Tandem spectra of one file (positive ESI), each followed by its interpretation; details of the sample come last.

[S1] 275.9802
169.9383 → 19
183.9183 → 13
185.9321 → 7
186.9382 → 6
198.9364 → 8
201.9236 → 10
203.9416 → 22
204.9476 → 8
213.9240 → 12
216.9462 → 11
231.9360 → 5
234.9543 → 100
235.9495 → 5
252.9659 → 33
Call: Likely inorganic or metal-containing ion. It comes off at 6.8 min.

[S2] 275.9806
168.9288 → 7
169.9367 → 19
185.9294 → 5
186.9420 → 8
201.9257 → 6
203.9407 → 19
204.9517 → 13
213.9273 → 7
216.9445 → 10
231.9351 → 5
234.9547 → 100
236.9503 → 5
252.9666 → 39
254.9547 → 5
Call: Likely inorganic or metal-containing ion. This scan alone may not settle the call. It comes off at 6.7 min.

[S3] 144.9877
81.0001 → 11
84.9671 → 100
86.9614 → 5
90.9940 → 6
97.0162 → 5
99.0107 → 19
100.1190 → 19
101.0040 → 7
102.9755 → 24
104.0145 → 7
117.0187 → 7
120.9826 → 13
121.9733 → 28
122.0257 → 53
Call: Likely inorganic or metal-containing ion. It comes off at 6.5 min.

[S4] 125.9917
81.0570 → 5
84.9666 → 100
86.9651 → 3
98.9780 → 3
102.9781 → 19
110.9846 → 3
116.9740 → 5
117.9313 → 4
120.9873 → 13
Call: Likely inorganic or metal-containing ion. It comes off at 6.8 min.

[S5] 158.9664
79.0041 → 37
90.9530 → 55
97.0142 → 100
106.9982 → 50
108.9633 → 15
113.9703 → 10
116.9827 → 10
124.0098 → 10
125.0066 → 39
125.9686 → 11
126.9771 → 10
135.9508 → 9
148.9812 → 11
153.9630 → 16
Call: Likely inorganic or metal-containing ion. It comes off at 6.8 min.

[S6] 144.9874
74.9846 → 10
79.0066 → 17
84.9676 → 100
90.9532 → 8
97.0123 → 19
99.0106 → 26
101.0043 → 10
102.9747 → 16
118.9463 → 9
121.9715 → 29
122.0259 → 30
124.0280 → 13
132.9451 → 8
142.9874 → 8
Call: Likely inorganic or metal-containing ion. It comes off at 6.5 min.

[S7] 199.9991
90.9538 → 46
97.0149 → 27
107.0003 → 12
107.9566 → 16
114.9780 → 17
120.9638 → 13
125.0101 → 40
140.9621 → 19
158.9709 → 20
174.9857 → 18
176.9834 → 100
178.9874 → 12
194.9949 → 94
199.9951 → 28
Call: Likely inorganic or metal-containing ion. It comes off at 6.5 min.

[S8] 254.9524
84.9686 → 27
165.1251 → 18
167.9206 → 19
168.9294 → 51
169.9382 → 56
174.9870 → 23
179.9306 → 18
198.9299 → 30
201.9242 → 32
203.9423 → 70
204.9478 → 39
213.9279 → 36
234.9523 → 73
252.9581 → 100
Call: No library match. Formula: undetermined. Precursor loses HPO3 to 174.9870. It comes off at 6.8 min.

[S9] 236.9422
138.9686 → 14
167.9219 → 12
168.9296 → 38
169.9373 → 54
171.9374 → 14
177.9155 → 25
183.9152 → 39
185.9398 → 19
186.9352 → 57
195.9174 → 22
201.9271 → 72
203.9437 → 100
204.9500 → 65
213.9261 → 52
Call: Likely inorganic or metal-containing ion. It comes off at 6.8 min.

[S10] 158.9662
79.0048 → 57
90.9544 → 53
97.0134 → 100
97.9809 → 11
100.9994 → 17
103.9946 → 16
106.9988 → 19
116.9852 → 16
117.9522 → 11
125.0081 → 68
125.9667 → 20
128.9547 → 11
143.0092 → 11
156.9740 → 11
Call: Likely inorganic or metal-containing ion. It comes off at 6.7 min.

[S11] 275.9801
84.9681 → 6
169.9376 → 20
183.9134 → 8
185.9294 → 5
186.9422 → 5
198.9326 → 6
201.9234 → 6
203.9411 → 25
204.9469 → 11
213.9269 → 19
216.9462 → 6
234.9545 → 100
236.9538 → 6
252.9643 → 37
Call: Likely inorganic or metal-containing ion. This scan alone may not settle the call. It comes off at 6.7 min.

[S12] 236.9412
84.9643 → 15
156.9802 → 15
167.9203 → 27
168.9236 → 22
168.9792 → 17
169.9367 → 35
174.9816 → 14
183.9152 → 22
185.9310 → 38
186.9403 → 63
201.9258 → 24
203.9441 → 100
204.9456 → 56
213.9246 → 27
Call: Likely inorganic or metal-containing ion. It comes off at 6.8 min.

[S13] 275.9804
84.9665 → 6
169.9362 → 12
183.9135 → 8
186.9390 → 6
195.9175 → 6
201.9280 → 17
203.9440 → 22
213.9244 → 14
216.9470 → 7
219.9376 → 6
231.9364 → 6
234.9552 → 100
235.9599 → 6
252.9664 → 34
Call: Likely inorganic or metal-containing ion. It comes off at 6.8 min.

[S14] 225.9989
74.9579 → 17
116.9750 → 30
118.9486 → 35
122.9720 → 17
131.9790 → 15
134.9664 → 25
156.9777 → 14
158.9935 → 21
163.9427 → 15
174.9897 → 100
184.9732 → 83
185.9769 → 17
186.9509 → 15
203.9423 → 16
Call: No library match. Tentative formulas, best first: C9H8NO2S2+ 0.71. If right, neutral C9H7NO2S2, [M+H]+. Under C9H8NO2S2+: fragments: 184.9732 C7H5O2S2+, 158.9935 C6H7OS2+, 156.9777 C6H5OS2+. It comes off at 6.8 min.

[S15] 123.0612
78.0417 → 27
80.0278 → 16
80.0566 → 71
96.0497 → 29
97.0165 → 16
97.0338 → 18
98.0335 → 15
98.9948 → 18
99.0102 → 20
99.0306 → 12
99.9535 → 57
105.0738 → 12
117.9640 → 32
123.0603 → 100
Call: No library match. Formula: undetermined. Precursor loses HNCO to 80.0566. It comes off at 6.6 min.

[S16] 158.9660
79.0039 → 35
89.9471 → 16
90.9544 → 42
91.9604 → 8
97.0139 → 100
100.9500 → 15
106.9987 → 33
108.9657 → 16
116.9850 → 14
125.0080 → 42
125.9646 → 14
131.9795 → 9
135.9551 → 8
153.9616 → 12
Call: Likely inorganic or metal-containing ion. It comes off at 6.8 min.

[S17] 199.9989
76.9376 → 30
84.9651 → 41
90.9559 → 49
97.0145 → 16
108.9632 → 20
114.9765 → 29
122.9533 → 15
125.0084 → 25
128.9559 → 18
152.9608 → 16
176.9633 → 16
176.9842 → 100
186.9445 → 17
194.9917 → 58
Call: Likely inorganic or metal-containing ion. This scan alone may not settle the call. It comes off at 6.5 min.

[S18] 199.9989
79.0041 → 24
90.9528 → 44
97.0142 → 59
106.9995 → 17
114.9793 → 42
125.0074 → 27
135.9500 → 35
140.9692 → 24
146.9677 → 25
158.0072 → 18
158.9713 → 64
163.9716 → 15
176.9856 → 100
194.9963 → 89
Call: Likely inorganic or metal-containing ion. It comes off at 6.7 min.

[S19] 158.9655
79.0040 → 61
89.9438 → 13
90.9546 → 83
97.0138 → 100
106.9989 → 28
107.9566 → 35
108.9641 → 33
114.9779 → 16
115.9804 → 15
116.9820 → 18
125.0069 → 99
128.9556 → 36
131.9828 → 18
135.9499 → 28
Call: Likely inorganic or metal-containing ion. It comes off at 6.8 min.

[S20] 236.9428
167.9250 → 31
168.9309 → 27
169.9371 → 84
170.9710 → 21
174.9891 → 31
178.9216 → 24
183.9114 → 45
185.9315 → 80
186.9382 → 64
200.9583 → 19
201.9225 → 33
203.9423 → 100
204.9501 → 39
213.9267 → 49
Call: Likely inorganic or metal-containing ion. It comes off at 6.7 min.

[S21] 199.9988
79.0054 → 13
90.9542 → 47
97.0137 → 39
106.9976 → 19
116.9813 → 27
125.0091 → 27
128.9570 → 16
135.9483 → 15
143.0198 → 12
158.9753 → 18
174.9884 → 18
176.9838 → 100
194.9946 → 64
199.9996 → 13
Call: Likely inorganic or metal-containing ion. It comes off at 6.8 min.

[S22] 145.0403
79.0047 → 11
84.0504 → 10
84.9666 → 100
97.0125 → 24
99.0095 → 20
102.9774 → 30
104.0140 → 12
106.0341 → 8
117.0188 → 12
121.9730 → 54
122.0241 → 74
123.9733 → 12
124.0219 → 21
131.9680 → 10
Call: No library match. Formula: undetermined. It comes off at 6.5 min.

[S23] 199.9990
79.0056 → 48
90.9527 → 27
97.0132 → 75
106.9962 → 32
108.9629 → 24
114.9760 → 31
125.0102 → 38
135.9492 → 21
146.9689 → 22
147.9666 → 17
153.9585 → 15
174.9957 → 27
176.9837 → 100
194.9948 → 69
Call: Likely inorganic or metal-containing ion. It comes off at 6.8 min.

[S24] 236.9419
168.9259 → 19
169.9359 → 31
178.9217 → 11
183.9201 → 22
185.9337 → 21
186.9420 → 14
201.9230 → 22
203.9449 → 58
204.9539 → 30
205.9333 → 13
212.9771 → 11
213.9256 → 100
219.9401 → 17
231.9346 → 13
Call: Likely inorganic or metal-containing ion. This scan alone may not settle the call. It comes off at 6.8 min.

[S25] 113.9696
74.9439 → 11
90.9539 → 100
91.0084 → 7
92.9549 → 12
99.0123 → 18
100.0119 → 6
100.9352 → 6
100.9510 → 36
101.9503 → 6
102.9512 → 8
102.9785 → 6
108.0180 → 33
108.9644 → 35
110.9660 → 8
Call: Likely inorganic or metal-containing ion. This scan alone may not settle the call. It comes off at 6.5 min.

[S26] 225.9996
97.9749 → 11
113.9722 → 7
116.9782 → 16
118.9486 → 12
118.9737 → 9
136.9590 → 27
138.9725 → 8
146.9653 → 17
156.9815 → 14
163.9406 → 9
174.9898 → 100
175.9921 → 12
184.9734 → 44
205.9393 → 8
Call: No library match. Tentative formulas, best first: C9H8NO2S2+ 0.17. It comes off at 6.8 min.

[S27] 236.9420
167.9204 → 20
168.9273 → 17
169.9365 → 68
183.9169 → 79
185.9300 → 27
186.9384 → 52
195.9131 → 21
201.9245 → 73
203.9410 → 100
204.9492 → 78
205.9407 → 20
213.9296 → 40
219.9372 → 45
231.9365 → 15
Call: Likely inorganic or metal-containing ion. It comes off at 6.9 min.

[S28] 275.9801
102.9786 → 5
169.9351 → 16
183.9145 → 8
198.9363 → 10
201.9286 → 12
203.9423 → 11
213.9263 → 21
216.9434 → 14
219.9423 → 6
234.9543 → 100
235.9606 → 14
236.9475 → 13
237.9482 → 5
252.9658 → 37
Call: Likely inorganic or metal-containing ion. This scan alone may not settle the call. It comes off at 6.7 min.

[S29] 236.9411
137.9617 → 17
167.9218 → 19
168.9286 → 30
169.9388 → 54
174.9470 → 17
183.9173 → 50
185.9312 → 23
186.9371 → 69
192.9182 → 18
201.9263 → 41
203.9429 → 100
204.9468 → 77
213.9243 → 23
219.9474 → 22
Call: Likely inorganic or metal-containing ion. This scan alone may not settle the call. It comes off at 6.7 min.

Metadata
Species: Mus musculus
MS platform: impact
Time: 8 weeks post-infection
Extract: aqueous (50% methanol)
Material: ear tissue, lesion-adjacent edge or matched edge
Treatment: Leishmania major infection
Project: Leishmania major ear infection Apr 2017
Accession: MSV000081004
